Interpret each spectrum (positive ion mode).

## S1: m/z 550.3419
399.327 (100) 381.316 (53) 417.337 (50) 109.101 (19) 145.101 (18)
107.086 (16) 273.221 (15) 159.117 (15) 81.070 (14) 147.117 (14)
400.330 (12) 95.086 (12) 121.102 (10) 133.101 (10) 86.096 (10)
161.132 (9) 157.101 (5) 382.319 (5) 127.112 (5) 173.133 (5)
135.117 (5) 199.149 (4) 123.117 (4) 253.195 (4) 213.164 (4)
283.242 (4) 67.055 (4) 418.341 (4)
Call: Likely formula C27H48O8S ([M+NH4]+, ion C27H52NO8S+). Eluted at 248 s.

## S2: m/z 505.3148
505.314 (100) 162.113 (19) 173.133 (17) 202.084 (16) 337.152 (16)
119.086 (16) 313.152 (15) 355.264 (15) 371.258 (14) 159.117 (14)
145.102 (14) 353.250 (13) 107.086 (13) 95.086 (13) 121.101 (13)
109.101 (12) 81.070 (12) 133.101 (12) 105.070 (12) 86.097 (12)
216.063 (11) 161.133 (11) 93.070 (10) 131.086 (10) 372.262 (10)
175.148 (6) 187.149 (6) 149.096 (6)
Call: Low-mass fragments fit 173.133 C13H17+, 161.133 C12H17+, 159.117 C12H15+, 149.096 C10H13O+, 145.102 C11H13+, 133.101 C10H13+, 131.086 C10H11+, 121.101 C9H13+, 119.086 C9H11+, 109.101 C8H13+, 107.086 C8H11+, 105.070 C8H9+, 95.086 C7H11+, 93.070 C7H9+, 86.097 C5H12N+, 81.070 C6H9+. Possible markers: 86.097 (leucine or isoleucine immonium). Eluted at 248 s.

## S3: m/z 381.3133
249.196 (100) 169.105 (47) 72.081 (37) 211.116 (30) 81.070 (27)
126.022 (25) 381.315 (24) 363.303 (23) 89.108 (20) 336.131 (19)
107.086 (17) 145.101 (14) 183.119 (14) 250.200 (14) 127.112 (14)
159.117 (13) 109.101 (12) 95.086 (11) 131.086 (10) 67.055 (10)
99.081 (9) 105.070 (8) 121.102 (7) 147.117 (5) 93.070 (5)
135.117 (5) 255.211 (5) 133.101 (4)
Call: Best ion formula, uncertain: C27H41O+. Possibly formed in the source. Some main peaks are unassigned, so the spectrum may be mixed. Eluted at 248 s.

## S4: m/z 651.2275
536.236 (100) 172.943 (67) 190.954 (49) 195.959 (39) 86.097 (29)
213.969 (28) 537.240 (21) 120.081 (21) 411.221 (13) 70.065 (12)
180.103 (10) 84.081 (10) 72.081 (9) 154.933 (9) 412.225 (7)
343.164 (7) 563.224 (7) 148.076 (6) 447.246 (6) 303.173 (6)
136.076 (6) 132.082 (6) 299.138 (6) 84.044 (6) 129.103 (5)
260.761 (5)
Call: Low-mass fragments fit 136.076 C8H10NO+, 132.082 C9H10N+, 129.103 C6H13N2O+, 120.081 C8H10N+, 86.097 C5H12N+, 84.081 C5H10N+, 84.044 C4H6NO+, 72.081 C4H10N+, 70.065 C4H8N+. Possible markers: 120.081 (phenylalanine immonium), 86.097 (leucine or isoleucine immonium). Eluted at 248 s.

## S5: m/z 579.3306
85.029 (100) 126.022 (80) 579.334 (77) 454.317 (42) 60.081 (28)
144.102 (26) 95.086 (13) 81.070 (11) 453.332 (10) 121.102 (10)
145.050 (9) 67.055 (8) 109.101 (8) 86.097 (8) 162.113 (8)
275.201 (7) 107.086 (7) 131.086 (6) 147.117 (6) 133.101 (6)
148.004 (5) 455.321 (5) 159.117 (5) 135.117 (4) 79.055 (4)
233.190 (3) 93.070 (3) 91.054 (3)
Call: Low-mass fragments fit 162.113 C7H16NO3+, 147.117 C11H15+, 133.101 C10H13+, 131.086 C10H11+, 121.102 C9H13+, 109.101 C8H13+, 107.086 C8H11+, 95.086 C7H11+, 86.097 C5H12N+, 85.029 C4H5O2+, 81.070 C6H9+, 67.055 C5H7+, 60.081 C3H10N+. Possible markers: 85.029 (the acylcarnitine marker). Eluted at 248 s.

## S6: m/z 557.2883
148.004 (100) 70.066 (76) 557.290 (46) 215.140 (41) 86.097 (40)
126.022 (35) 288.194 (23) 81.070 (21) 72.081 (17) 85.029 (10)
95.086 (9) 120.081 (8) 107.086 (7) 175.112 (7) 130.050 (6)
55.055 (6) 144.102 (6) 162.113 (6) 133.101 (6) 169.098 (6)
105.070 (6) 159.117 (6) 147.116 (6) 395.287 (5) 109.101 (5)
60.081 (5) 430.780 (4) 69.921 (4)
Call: Likely formula C25H46N2O8S ([M+Na]+, ion C25H46N2NaO8S+). This ion alone may not settle the call. Confidence 0.73. Eluted at 249 s.
Annotated peaks: 557.290: C25H46N2NaO8S+ (precursor) | 395.287: C20H40N2NaO4+ | 288.194: C16H27NNaO2+ | 175.112: C12H15O+ | 162.113: C7H16NO3+ | 159.117: C12H15+ | 147.116: C11H15+ | 144.102: C7H14NO2+ | 133.101: C10H13+ | 130.050: C5H8NO3+ | 126.022: C2H8NO3S+ | 120.081: C8H10N+ | 109.101: C8H13+ | 107.086: C8H11+ | 105.070: C8H9+ | 95.086: C7H11+ | 86.097: C5H12N+ | 85.029: C4H5O2+ | 81.070: C6H9+ | 72.081: C4H10N+ | 70.066: C4H8N+ | 60.081: C3H10N+ | 55.055: C4H7+

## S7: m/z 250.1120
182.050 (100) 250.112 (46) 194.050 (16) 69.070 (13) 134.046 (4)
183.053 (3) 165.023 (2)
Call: Tentatively N-(3-methylbut-2-enyl)-2-methylsulfanyl-7H-purin-6-amine, CSc1nc(NCC=C(C)C)c2[nH]cnc2n1 (C11H15N5S, [M+H]+). Confidence 0.62. Eluted at 249 s.
Chance of each structure for C11H15N5S [M+H]+: N-(3-methylbut-2-enyl)-2-methylsulfanyl-7H-purin-6-amine, CSc1nc(NCC=C(C)C)c2[nH]cnc2n1, p=62% | other, p=38%
Annotated peaks: 250.112: C11H16N5S+ (precursor) | 194.050: C7H8N5S+ loss of C4H8 | 182.050: C6H8N5S+ loss of C5H8 | 69.070: C5H9+

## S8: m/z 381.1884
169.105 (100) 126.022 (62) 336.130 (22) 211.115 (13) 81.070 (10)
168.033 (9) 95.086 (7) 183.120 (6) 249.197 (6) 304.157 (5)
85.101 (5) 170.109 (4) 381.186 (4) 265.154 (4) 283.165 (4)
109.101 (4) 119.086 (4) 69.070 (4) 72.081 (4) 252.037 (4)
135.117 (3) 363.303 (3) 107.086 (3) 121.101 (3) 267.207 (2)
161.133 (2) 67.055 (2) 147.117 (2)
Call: Precursor loses C2H7N to 336.130. Low-mass fragments fit 95.086 C7H11+, 81.070 C6H9+. Candidate ion formulas, none certain: C16H33N2O4S2+ (97% of fragment height). Eluted at 251 s.

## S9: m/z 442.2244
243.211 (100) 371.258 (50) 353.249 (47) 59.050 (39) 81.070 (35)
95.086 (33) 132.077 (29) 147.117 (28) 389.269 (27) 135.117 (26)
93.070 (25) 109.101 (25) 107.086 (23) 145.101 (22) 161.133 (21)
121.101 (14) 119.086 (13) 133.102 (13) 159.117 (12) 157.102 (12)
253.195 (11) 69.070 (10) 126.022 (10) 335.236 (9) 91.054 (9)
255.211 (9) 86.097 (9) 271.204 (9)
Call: Low-mass fragments fit 161.133 C12H17+, 159.117 C12H15+, 157.102 C12H13+, 147.117 C11H15+, 145.101 C11H13+, 135.117 C10H15+, 133.102 C10H13+, 121.101 C9H13+, 119.086 C9H11+, 109.101 C8H13+, 107.086 C8H11+, 95.086 C7H11+, 93.070 C7H9+, 91.054 C7H7+, 86.097 C5H12N+, 81.070 C6H9+, 69.070 C5H9+, 59.050 C3H7O+. Eluted at 251 s.

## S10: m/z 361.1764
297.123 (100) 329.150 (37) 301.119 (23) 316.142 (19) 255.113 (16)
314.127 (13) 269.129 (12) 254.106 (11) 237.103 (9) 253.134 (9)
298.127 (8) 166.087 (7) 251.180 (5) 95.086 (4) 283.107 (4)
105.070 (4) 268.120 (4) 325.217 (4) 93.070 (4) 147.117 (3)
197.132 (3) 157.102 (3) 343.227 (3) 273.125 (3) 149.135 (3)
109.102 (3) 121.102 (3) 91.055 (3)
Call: Likely formula C19H24N2O5 ([M+H]+, ion C19H25N2O5+). Confidence 0.85. Eluted at 252 s.
Annotated peaks: 329.150: C18H21N2O4+ loss of CH4O | 316.142: C17H20N2O4+• | 314.127: C17H18N2O4+• | 301.119: C16H17N2O4+ loss of C3H8O | 297.123: C17H17N2O3+ loss of C2H8O2 | 283.107: C16H15N2O3+ loss of C3H10O2 | 269.129: C16H17N2O2+ loss of C3H8O3 | 255.113: C15H15N2O2+ | 254.106: C15H14N2O2+• | 253.134: C16H17N2O+ | 95.086: C7H11+

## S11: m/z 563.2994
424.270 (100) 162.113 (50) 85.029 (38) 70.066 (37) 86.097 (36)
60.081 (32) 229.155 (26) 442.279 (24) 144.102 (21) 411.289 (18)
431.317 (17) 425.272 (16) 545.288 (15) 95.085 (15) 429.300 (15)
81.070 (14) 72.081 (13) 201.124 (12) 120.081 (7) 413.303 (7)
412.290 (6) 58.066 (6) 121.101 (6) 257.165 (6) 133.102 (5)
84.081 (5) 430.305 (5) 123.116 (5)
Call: Precursor loses H2O to 545.288. Low-mass fragments fit 133.102 C10H13+, 121.101 C9H13+, 120.081 C8H10N+, 95.085 C7H11+, 86.097 C5H12N+, 85.029 C4H5O2+, 84.081 C5H10N+, 81.070 C6H9+, 72.081 C4H10N+, 70.066 C4H8N+, 60.081 C3H10N+, 58.066 C3H8N+. Possible markers: 86.097 (leucine or isoleucine immonium), 85.029 (the acylcarnitine marker), 70.066 (proline immonium). Candidate ion formulas, none certain: C26H47N2O9S+ (96% of fragment height). Eluted at 253 s.

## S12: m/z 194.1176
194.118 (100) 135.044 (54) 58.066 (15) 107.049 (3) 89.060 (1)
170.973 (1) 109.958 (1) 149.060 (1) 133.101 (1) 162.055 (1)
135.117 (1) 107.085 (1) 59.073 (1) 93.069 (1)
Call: Tentatively (4-carboxyphenyl)methyl-trimethylazanium, C[N+](C)(C)Cc1ccc(C(=O)O)cc1 (C11H16NO2, [M]+). Confidence 0.57. Eluted at 254 s.
Chance of each structure for C11H16NO2 [M]+: (4-carboxyphenyl)methyl-trimethylazanium, C[N+](C)(C)Cc1ccc(C(=O)O)cc1, p=57% | (3-carboxyphenyl)methyl-trimethylazanium, C[N+](C)(C)Cc1cccc(C(=O)O)c1, p=6% | other, p=37%
Annotated peaks: 194.118: C11H16NO2+ (precursor) | 135.044: C8H7O2+ loss of C3H9N | 107.049: C7H7O+ loss of C4H9NO | 58.066: C3H8N+

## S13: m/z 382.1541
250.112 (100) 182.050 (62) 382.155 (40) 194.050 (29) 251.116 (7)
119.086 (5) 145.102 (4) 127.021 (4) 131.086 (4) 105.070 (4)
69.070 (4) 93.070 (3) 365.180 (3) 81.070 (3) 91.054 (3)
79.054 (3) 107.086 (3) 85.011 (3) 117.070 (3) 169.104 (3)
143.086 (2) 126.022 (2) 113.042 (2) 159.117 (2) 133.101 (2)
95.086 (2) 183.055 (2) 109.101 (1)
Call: Likely CSc1nc(NCC=C(C)C)c2ncn(C3OC(CO)C(O)C3O)c2n1 (C16H23N5O4S, [M+H]+). Class: Purine nucleosides. Confidence 0.73. Eluted at 254 s.
Chance of each structure for C16H23N5O4S [M+H]+: CSc1nc(NCC=C(C)C)c2ncn(C3OC(CO)C(O)C3O)c2n1, p=73% | other, p=27%
Annotated peaks: 382.155: C16H24N5O4S+ (precursor) | 250.112: C11H16N5S+ | 194.050: C7H8N5S+ | 182.050: C6H8N5S+ | 145.102: C11H13+ | 131.086: C10H11+ | 127.021: C6H7OS+ | 119.086: C9H11+

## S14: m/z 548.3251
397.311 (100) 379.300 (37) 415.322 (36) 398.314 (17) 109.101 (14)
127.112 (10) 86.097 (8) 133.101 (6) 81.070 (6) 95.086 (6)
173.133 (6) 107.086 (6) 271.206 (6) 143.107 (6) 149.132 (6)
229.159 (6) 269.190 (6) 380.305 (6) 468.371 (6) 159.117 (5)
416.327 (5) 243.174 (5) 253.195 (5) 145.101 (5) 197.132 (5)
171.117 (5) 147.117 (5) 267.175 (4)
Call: Best ion formula, uncertain: C27H50NO8S+. Eluted at 254 s.

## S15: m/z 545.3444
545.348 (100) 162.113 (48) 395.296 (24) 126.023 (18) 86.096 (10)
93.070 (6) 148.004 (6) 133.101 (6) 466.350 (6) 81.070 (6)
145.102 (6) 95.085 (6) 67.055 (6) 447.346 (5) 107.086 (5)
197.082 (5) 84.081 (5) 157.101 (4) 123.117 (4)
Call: Low-mass fragments fit 162.113 C7H16NO3+, 157.101 C12H13+, 145.102 C11H13+, 133.101 C10H13+, 123.117 C9H15+, 107.086 C8H11+, 95.085 C7H11+, 93.070 C7H9+, 86.096 C5H12N+, 84.081 C5H10N+, 81.070 C6H9+, 67.055 C5H7+. Possible markers: 86.096 (leucine or isoleucine immonium). Candidate ion formulas, none certain: C28H53N2O4S2+ (96% of fragment height). Eluted at 255 s.

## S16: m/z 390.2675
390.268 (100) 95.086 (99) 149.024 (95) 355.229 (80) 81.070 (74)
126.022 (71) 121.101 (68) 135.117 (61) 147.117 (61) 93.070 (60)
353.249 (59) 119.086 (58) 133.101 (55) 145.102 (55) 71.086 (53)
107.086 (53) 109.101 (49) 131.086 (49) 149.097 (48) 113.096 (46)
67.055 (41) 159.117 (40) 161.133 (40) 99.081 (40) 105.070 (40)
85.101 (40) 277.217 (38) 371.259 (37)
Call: Candidate ion formulas, none certain: C20H40NO4S+ (95% of fragment height). Top candidate: [M+H]+ of C20H39NO4S. Under C20H40NO4S+: fragment formulas: 355.229 C20H35O3S+, 277.217 C18H29O2+, 161.133 C12H17+, 159.117 C12H15+, 149.097 C10H13O+, 147.117 C11H15+, 145.102 C11H13+, 135.117 C10H15+, 133.101 C10H13+, 131.086 C10H11+, 126.022 C2H8NO3S+, 121.101 C9H13+, 119.086 C9H11+, 113.096 C7H13O+, 109.101 C8H13+, 107.086 C8H11+, 105.070 C8H9+, 99.081 C6H11O+, 95.086 C7H11+, 93.070 C7H9+, 85.101 C6H13+, 81.070 C6H9+, 71.086 C5H11+, 67.055 C5H7+. Eluted at 255 s.

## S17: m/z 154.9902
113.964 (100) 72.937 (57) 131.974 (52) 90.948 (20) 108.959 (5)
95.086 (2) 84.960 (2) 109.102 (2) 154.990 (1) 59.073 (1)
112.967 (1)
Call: Reads as inorganic or metal-containing ion. Confidence 0.80. Eluted at 255 s.

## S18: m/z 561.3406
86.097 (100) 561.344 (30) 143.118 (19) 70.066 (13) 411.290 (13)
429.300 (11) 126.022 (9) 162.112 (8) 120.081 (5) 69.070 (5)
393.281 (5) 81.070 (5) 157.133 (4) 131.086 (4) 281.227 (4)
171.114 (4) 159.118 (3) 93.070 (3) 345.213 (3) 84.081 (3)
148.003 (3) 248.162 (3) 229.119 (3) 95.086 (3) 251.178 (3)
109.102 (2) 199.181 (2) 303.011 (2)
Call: Precursor loses C5H8O4 to 429.300. Low-mass fragments fit 143.118 C7H15N2O+, 86.097 C5H12N+, 70.066 C4H8N+. Possible markers: 86.097 (leucine or isoleucine immonium). Eluted at 255 s.

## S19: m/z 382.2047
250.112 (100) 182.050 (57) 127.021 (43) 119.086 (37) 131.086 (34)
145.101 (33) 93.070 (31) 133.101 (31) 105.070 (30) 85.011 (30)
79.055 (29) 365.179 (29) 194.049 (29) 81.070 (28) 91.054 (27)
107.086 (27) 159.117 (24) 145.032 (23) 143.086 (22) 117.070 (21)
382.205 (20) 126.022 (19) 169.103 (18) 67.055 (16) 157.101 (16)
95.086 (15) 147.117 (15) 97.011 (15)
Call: Best ion formula, uncertain: C20H32NO4S+. Confidence 0.70. Eluted at 256 s.
Annotated peaks: 382.205: C20H32NO4S+ (precursor) | 365.179: C20H29O4S+ loss of NH3 | 250.112: C10H20NO4S+ | 194.049: C6H12NO4S+ | 159.117: C12H15+ | 157.101: C12H13+ | 147.117: C11H15+ | 145.101: C11H13+ | 145.032: C6H9O2S+ | 143.086: C11H11+ | 133.101: C10H13+ | 131.086: C10H11+ | 127.021: C6H7OS+ | 126.022: C2H8NO3S+ | 119.086: C9H11+ | 117.070: C9H9+ | 107.086: C8H11+ | 105.070: C8H9+ | 97.011: C5H5S+ | 95.086: C7H11+ | 93.070: C7H9+ | 91.054: C7H7+ | 85.011: C4H5S+ | 81.070: C6H9+ | 79.055: C6H7+ | 67.055: C5H7+
